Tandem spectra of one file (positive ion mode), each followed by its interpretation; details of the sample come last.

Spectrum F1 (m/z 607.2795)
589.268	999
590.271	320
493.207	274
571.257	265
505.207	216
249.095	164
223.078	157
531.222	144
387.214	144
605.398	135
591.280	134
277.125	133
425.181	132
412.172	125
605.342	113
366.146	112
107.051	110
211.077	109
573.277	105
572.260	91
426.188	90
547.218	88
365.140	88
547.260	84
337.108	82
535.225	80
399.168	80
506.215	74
Mass differences fit H2O to 589.268, 2 H2O to 571.257. Ranked ion formulas (unconfirmed): C31H43O12+ (92% of fragment height). Top candidate: [M+H]+ of C31H42O12. If C31H43O12+: fragment formulas: 589.268 C31H41O11+, 571.257 C31H39O10+, 547.260 C29H39O10+, 547.218 C28H35O11+, 535.225 C27H35O11+, 531.222 C28H35O10+, 505.207 C26H33O10+, 493.207 C25H33O10+, 425.181 C21H29O9+, 399.168 C19H27O9+, 387.214 C23H31O5+, 249.095 C10H17O7+, 223.078 C15H11O2+, 211.077 C14H11O2+, 107.051 C7H7O+. Observed at 5.2 min.

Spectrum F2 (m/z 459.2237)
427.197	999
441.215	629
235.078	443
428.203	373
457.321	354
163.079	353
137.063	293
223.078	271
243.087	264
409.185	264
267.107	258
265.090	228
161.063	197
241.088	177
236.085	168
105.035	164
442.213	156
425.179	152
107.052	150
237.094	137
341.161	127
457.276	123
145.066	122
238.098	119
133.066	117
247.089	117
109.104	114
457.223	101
Mass differences fit H2O to 441.215, CH4O to 427.197. Ranked ion formulas (unconfirmed): C26H35O5S+ (89% of fragment height). Observed at 5.5 min.

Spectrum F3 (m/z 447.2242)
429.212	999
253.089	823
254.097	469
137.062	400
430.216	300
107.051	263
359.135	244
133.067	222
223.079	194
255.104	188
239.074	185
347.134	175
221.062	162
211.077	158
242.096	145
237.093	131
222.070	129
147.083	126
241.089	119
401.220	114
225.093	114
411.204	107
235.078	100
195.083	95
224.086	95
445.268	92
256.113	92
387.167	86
Mass differences fit H2O to 429.212, 2 H2O to 411.204, CH2O2 to 401.220. Ranked ion formulas (unconfirmed): C25H35O5S+ (100% of fragment height). Observed at 5.5 min.

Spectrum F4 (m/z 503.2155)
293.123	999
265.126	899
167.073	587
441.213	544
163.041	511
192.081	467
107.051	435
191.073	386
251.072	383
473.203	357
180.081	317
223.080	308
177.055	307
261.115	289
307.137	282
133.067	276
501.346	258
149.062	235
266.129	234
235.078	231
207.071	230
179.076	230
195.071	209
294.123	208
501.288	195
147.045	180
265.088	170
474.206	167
Mass differences fit CH2O to 473.203. Observed at 5.5 min.

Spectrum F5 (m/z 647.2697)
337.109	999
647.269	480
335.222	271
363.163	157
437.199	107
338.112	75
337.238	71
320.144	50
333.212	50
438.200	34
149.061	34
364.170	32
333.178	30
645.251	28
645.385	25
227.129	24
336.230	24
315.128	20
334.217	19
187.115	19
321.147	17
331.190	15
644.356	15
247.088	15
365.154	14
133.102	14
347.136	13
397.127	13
Unassigned. Observed at 5.8 min.

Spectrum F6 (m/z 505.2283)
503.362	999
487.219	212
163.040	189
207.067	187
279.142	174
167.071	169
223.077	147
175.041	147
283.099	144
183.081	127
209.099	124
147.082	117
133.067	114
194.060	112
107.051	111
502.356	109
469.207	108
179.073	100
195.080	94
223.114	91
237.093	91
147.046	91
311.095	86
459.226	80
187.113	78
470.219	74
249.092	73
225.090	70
Mass differences fit H2O to 487.219, 2 H2O to 469.207. Observed at 5.8 min.

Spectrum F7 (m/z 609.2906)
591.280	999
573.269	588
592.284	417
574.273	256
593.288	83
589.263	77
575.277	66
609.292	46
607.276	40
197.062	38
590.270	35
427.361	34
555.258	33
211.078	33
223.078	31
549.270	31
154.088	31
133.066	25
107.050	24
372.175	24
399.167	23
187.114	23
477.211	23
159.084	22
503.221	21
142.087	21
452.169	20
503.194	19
Best ion formula, uncertain: C29H46NaO12+. (p = 0.51). Observed at 6.1 min.
Peak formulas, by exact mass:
- 609.292: precursor
- 591.280: C29H44NaO11+ (H2O lost)

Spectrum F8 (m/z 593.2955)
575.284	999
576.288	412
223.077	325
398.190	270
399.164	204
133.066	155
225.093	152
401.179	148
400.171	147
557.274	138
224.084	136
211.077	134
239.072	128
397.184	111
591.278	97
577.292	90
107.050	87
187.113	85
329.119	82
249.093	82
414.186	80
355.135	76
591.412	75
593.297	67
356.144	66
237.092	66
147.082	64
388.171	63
Mass differences fit H2O to 575.284, 2 H2O to 557.274. Ranked ion formulas (unconfirmed): C38H41O6+ (100% of fragment height); C29H46NaO11+ (96% of fragment height). Observed at 6.2 min.

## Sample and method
Sample origin: Homo sapiens
Mass spectrometer: maXis
Preparation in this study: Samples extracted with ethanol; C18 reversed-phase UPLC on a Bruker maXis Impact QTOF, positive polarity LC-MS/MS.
Material: oral cavity swab
Method: C18 RP-UPLC maXis Impact positive mode
Clinical group: healthy late preterm infant
Accession: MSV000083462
